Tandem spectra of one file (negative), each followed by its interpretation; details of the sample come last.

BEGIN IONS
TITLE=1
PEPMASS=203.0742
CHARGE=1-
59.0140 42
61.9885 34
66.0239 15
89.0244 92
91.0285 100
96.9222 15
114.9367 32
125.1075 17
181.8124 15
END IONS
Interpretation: By mass alone: 89.0244 C3H5O3-, 59.0140 C2H3O2-. The spectrum may be mixed. It comes off at 4.5 min. Collision energy 77.

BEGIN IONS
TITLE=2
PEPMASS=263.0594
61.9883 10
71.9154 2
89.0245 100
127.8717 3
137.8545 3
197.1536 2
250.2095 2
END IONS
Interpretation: Tentative formulas, best first: C10H15O6S- (45% of fragment height). By mass alone: 89.0245 C3H5O3-. It comes off at 4.5 min. Collision energy 77.

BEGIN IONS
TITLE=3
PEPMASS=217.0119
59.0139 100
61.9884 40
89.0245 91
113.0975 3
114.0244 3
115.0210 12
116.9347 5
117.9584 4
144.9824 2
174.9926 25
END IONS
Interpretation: By mass alone: 89.0245 C3H5O3-, 59.0139 C2H3O2-. The spectrum may be mixed. It comes off at 4.5 min. Collision energy 77.

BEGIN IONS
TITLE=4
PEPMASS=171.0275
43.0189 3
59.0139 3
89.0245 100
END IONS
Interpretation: C5H8NaO5-; most likely C4H8O3 as [M-H+HCOONa]-. No structure assigned. Another ion of the same compound would help confirm this. It comes off at 4.5 min. Collision energy 77.
Assigned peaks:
- 89.0245 C3H5O3- (loss of C2H3NaO2)

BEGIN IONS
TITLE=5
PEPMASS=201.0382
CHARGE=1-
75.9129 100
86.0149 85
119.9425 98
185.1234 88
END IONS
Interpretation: Composition C6H10NaO6-; not identified further. Another ion of the same compound would help confirm this. Much of the strong signal is not assigned to this ion. It comes off at 4.5 min. Collision energy 77.

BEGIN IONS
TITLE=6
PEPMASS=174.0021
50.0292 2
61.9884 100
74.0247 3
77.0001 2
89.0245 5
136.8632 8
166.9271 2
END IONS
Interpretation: Likely inorganic or metal-containing ion. It comes off at 4.5 min. Collision energy 77.

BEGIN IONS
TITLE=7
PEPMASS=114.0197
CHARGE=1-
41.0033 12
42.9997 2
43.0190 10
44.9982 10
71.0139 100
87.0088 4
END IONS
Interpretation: Mass differences fit HNCO to 71.0139. By mass alone: 71.0139 C3H3O2-, 43.0190 C2H3O-, 41.0033 C2HO-. The spectrum may be mixed. It comes off at 4.5 min. Collision energy 77.

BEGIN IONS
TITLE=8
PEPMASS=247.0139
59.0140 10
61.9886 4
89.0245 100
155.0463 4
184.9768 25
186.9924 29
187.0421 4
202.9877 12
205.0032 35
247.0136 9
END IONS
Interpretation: Tentative formulas, best first: C5H13O7P2- (42% of fragment height). Mass differences fit C2H2O to 205.0032, C2H4O2 to 186.9924. By mass alone: 89.0245 C3H5O3-, 59.0140 C2H3O2-. It comes off at 4.5 min. Collision energy 77.

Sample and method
Organism or sample type: Mus musculus
MS platform: Thermo orbitrap exploris 240
Preparation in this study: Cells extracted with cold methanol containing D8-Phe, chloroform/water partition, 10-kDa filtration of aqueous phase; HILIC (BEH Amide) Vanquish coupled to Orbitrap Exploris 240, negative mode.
Treatment: unlabeled BCAA
Material: differentiated brown adipocytes
Genotype: control (empty vector)
Sample: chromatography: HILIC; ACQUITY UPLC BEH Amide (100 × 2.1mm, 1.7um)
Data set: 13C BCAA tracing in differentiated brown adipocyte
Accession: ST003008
